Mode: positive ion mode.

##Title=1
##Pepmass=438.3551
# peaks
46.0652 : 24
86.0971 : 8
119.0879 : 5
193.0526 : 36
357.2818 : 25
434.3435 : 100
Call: By mass alone: 86.0971 C5H12N+, 46.0652 C2H8N+. Retention 2.6 min.

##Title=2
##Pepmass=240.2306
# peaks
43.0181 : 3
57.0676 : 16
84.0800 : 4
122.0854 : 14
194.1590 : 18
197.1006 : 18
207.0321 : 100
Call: Best ion formula, uncertain: C15H30NO+. Another ion of the same compound would help confirm this. Some main peaks are unassigned, so the spectrum may be mixed. Retention 2.6 min.

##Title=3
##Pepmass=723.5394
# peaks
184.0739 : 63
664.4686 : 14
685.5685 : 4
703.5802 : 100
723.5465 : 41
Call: The ion is C39H77N2NaO6P+. A better scan would help confirm this. Retention 2.6 min.

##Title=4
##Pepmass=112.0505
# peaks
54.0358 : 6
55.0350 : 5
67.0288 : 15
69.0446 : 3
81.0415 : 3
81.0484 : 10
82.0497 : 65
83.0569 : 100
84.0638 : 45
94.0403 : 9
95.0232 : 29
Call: C4H6N3O+; most likely C4H5N3O as [M+H]+. No structure assigned. Some main peaks are unassigned, so the spectrum may be mixed. Retention 2.6 min.

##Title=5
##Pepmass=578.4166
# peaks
72.0785 : 6 [C4H10N+]
184.0732 : 100
337.2770 : 28
337.2981 : 7
365.2650 : 8
365.2870 : 14
506.3591 : 65 [C26H53NO6P+ loss of C4H8O]
560.4024 : 22 [C30H59NO6P+ loss of H2O]
578.4095 : 4 [C30H61NO7P+ precursor]
Call: Tentatively the lipid LPC 22:1 (C30H60NO7P, [M+H]+). Confidence 0.59. Retention 2.6 min.

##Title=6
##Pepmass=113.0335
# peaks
40.0184 : 7 [C2H2N+ loss of C2H3NO2]
42.0345 : 6 [C2H4N+ loss of C2HNO2]
43.0184 : 13 [C2H3O+ loss of C2H2N2O]
43.0310 : 5
53.0046 : 8
68.0124 : 13 [C3H2NO+ loss of CH3NO]
70.0283 : 37 [C3H4NO+ loss of HNCO]
70.0653 : 38
82.0510 : 3
83.0609 : 7
95.0214 : 10
95.0637 : 7
96.0082 : 100 [C4H2NO2+ loss of NH3]
113.0355 : 18 [C4H5N2O2+ precursor]
Call: [M+H]+ of C4H4N2O2; a weak lead is Uracil, O=c1cc[nH]c(=O)[nH]1 or something close to it. Class: Diazines. Confidence 0.62. Retention 2.6 min.
Chance of each structure for C4H4N2O2 [M+H]+: 0.47 Uracil, O=c1cc[nH]c(=O)[nH]1; 0.05 4-iminooxazin-3-one, N=c1cco[nH]c1=O; 0.04 2-amino-1,3-oxazin-4-one, Nc1nc(=O)cco1; 0.44 not listed

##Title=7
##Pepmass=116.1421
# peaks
41.0378 : 59 [C3H5+ loss of C4H13N]
43.0531 : 29 [C3H7+ loss of C4H11N]
44.0495 : 4
46.0637 : 13 [C2H8N+ loss of C5H10]
53.0119 : 3
58.0645 : 13 [C3H8N+ loss of C4H10]
69.0679 : 3
70.0662 : 5
72.0789 : 11 [C4H10N+ loss of C3H8]
74.0952 : 100 [C4H12N+ loss of C3H6]
79.0528 : 6
81.0701 : 8
86.0965 : 8 [C5H12N+ loss of C2H6]
88.1112 : 3
96.0067 : 7
116.1422 : 14 [C7H18N+ precursor]
Call: C7H18N+; most likely C7H17N as [M+H]+. No structure assigned. Class: Organonitrogen compounds. Confidence 0.90. Retention 2.6 min.
Chance of each structure for C7H17N [M+H]+: 0.22 N,N-diethylpropan-2-amine, CCN(CC)C(C)C; 0.11 CCCN(CC)CC; 0.67 not listed

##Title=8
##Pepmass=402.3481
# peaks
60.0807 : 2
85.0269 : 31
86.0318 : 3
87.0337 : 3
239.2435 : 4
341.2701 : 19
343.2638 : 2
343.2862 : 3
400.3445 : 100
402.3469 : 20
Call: Best ion formula, uncertain: C23H46NO4+. The selected precursor is its M+2 isotope peak. Retention 2.6 min.

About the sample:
Preparation in this study: UPLC-QTOF-MS of vinegar, positive mode.
Study design: Metabolites in vinegar were profiled by UPLC-QTOF-MS.
Method: positive mode UPLC-QTOF
Run type: pooled QC
Dataset: Analysis of metabolites in vinegar using UPLC-Qtof-MS
